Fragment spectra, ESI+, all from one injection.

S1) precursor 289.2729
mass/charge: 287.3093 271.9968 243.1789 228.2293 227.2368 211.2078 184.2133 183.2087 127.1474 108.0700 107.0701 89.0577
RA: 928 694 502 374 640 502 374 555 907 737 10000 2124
annotation: - - - - [C15H31O+ loss of C2H6O2] - - - [C9H19+] - [C4H11O3+] -
Likely formula C17H36O3 ([M+H]+, ion C17H37O3+). This scan alone may not settle the call. Observed at 7.1 min.
Ranked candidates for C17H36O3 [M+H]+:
2-(2-tridecoxyethoxy)ethanol, CCCCCCCCCCCCCOCCOCCO: 0.12
2-[2-(11-methyldodecoxy)ethoxy]ethanol, CC(C)CCCCCCCCCCOCCOCCO: 0.06
not listed: 0.82

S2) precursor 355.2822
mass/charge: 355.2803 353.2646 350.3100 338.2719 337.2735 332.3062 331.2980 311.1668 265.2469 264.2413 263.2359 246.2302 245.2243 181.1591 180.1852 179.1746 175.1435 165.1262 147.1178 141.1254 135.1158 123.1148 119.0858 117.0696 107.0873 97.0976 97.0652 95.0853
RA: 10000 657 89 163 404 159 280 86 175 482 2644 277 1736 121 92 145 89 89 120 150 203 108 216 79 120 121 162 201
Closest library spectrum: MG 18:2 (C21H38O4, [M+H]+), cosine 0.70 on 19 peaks; too weak to name it. Candidate ion formulas, none certain: C21H39O4+ (54% of fragment height); C19H40NaO4+ (72% of fragment height). The first would be C21H38O4 as [M+H]+. Under C21H39O4+: assigned ions: 337.2735 C21H37O3+, 263.2359 C18H31O+, 245.2243 C18H29+, 181.1591 C12H21O+, 147.1178 C11H15+, 135.1158 C10H15+, 119.0858 C9H11+, 97.0652 C6H9O+, 95.0853 C7H11+. Mass differences fit H2O to 337.2735. Observed at 7.1 min.

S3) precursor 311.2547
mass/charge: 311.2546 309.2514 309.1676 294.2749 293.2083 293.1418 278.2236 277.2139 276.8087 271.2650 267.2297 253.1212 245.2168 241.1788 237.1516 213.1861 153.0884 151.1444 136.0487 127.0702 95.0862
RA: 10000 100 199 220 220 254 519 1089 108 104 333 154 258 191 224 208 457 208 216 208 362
annotation: [precursor] - - - - - - [C18H29O2+ loss of CH6O] - - [C17H31O2+ loss of C2H4O] - - [C14H25O3+ loss of C5H10] - [C13H25O2+ loss of C6H10O] - - - - [C7H11+]
Tentative composition C19H35O3+. This scan alone may not settle the call. Observed at 7.1 min.

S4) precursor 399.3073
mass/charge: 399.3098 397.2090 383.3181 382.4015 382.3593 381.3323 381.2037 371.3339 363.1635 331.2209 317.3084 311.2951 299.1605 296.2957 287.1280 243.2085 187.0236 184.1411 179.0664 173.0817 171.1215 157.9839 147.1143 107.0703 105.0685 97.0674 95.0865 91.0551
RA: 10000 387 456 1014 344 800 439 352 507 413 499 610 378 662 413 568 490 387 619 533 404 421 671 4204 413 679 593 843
annotation: [precursor] - - - - - - - - - - [C20H39O2+ loss of CH5NaO3] - - - [C18H27+] - - - - - - - [C4H11O3+] - - [C7H11+] [C7H7+]
Likely formula C21H44O5 ([M+Na]+, ion C21H44NaO5+). This ion alone may not settle the call. Observed at 7.1 min.

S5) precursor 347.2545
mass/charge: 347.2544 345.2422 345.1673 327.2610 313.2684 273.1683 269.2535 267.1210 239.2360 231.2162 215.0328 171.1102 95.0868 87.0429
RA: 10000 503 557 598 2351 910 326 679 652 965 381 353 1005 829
The ion is C20H36NaO3+. This ion alone may not settle the call. Observed at 7.1 min.

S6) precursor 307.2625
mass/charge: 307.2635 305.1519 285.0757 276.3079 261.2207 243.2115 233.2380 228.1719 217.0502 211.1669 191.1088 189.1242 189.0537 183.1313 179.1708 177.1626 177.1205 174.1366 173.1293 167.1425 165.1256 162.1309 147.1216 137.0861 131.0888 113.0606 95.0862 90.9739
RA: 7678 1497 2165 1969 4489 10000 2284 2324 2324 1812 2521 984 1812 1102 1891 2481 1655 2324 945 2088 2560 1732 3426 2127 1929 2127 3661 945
Probably FA 18:3 ethyl ester, C20H34O2, as [M+H]+. Observed at 7.2 min.

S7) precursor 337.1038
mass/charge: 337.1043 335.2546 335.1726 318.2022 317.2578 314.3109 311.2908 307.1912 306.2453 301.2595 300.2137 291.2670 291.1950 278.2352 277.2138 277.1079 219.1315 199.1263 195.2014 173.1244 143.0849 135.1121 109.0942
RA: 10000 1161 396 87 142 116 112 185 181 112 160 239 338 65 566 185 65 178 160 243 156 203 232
The ion is C18H18NaO5+. This ion alone may not settle the call. Observed at 7.2 min.

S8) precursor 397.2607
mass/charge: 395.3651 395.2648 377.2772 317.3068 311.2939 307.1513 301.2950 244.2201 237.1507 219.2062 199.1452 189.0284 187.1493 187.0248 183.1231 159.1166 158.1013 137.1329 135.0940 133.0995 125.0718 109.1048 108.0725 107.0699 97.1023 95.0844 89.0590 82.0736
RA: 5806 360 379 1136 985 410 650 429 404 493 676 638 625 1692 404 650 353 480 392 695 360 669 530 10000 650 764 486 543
annotation: - - - [C19H41O3+ loss of SO3] - - - - [C11H25O3S+] - - - [C14H19+] - - [C12H15+] - [C10H17+] - - - - - [C4H11O3+] [C7H13+] [C7H11+] [C4H9O2+] -
Tentative composition C19H41O6S+. Observed at 7.2 min.
Ranked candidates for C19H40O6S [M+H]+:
CCCCCCCCCCCC(CCS(=O)(=O)O)COCCOCCO: 0.20
not listed: 0.80

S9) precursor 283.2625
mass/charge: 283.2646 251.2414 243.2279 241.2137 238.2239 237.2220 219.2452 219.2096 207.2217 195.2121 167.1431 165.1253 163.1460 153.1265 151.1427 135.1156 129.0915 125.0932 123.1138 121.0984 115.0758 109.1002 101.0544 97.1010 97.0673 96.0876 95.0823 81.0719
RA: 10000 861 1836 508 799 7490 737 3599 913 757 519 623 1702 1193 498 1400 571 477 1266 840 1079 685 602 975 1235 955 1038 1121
annotation: [precursor] - - - - [C16H29O+ loss of C2H6O] - [C16H27+ loss of C2H8O2] - - [C11H19O+] - - [C10H17O+] - [C10H15+] [C7H13O2+] - - - [C6H11O2+] [C8H13+] - [C7H13+] - - - -
A weak lead: FA 16:1 ethyl ester, C18H34O2, [M+H]+. This scan alone may not settle the call. Observed at 7.2 min.

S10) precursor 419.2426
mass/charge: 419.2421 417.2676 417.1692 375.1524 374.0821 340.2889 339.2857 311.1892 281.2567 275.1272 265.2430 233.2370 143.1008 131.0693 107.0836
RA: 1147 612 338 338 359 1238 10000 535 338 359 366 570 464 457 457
annotation: [precursor] - - - - - [C19H40NaO3+ loss of SO3] [C14H31O5S+] - - - - - [C6H11O3+] -
Tentative composition C19H40NaO6S+. This scan alone may not settle the call. Observed at 7.2 min.
Ranked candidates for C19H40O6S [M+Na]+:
1,3-bis(6-methylheptoxy)propan-2-yl hydrogen sulfate, CC(C)CCCCCOCC(COCCCCCC(C)C)OS(=O)(=O)O: 0.04
1,3-bis(2-ethylhexoxy)propan-2-yl hydrogen sulfate, CCCCC(CC)COCC(COCC(CC)CCCC)OS(=O)(=O)O: 0.03
2,3-bis(2-ethylhexoxy)propyl hydrogen sulfate, CCCCC(CC)COCC(COS(=O)(=O)O)OCC(CC)CCCC: 0.03
not listed: 0.90

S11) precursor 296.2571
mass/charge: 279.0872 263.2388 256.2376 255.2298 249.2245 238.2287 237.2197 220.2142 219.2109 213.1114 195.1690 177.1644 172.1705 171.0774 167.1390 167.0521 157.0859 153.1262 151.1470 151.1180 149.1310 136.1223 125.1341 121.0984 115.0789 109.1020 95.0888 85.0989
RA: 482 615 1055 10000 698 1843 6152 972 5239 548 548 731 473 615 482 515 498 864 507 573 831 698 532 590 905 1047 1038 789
annotation: - - - [C16H31O2+ loss of C2H3N] - - [C16H29O+ loss of C2H5NO] - [C16H27+ loss of C2H7NO2] - - [C13H21+] [C10H22NO+] - - - - [C10H17O+] [C11H19+] - [C11H17+] - - - - [C8H13+] - -
Tentative composition C18H34NO2+. This scan alone may not settle the call. Observed at 7.2 min.

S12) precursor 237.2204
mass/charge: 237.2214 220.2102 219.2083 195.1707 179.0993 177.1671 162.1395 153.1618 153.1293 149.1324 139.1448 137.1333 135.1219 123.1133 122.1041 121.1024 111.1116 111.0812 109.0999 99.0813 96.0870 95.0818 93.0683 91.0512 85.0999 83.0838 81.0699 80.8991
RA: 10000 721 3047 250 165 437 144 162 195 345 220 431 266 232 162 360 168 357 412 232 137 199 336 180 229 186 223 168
The ion is C16H29O+. This scan alone may not settle the call. Observed at 7.2 min.

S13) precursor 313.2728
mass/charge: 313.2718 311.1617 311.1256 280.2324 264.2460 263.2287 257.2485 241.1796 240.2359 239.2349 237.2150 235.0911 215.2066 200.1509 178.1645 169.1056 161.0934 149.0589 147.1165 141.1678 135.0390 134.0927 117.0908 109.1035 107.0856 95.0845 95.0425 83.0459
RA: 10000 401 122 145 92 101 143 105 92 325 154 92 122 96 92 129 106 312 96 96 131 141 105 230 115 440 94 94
Tentative composition C19H37O3+. Observed at 7.2 min.

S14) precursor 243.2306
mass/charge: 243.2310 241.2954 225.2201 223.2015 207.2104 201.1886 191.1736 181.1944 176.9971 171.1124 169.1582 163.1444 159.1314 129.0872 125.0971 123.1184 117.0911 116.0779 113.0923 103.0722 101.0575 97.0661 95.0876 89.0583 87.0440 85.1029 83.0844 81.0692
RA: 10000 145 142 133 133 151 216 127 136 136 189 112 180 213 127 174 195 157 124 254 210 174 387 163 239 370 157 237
The ion is C15H31O2+. Observed at 7.2 min.

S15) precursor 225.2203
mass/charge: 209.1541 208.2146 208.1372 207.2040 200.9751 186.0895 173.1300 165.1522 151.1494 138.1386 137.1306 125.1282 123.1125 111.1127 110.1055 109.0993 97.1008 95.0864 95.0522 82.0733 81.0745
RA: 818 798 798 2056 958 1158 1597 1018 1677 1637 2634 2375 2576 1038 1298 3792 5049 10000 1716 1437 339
Likely formula C15H28O ([M+H]+, ion C15H29O+). Much of the strong signal is not assigned to this ion. Observed at 7.3 min.

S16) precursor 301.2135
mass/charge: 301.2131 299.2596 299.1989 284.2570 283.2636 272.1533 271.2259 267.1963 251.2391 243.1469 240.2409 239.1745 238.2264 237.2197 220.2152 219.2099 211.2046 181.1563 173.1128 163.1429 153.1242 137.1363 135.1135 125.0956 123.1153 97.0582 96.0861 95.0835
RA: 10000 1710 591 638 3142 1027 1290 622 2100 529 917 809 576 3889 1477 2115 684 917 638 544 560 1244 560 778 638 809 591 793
A weak lead: FA 18:3, C18H30O2, [M+Na]+. Observed at 7.3 min.

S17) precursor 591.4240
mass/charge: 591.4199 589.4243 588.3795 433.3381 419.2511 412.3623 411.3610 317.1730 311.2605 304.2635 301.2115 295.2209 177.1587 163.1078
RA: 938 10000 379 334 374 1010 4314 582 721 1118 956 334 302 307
Tentative composition C35H59O7+. This scan alone may not settle the call. Much of the strong signal is not assigned to this ion. Observed at 7.3 min.

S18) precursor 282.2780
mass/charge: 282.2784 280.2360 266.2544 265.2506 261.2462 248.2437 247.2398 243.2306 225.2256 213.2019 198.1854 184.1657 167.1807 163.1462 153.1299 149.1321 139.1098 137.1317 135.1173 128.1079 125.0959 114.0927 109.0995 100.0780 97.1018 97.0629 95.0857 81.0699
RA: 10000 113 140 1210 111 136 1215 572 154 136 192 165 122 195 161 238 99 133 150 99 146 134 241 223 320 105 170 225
annotation: [precursor] - - [C18H33O+ loss of NH3] - - [C18H31+ loss of H2O + NH3] - - - [C12H24NO+ loss of C6H12] - - - - [C11H17+] - [C10H17+] [C10H15+] [C7H14NO+] [C8H13O+] - - - [C7H13+] - [C7H11+] [C6H9+]
Probably FA 18:1 amide, C18H35NO, as [M+H]+. Observed at 7.3 min.

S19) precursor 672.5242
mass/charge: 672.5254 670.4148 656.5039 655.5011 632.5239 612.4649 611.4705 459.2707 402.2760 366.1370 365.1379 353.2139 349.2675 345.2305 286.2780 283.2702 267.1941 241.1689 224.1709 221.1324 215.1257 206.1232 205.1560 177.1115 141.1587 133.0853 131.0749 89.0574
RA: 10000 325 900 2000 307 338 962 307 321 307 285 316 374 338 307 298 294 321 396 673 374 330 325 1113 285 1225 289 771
Tentative composition C34H74NO11+. Observed at 7.3 min.

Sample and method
Organism: Homo sapiens
MS platform: maXis
Study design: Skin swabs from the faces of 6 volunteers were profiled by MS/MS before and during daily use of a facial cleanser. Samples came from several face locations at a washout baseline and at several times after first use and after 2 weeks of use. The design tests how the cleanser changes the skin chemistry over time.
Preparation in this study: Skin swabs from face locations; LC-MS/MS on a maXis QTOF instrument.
Treatment: Colgate facial cleanser
Time: day 1, 8 hours after first use
Material: facial skin swab
Data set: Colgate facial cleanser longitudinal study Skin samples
Keywords: Facial cleanser, skin, temporal
Repository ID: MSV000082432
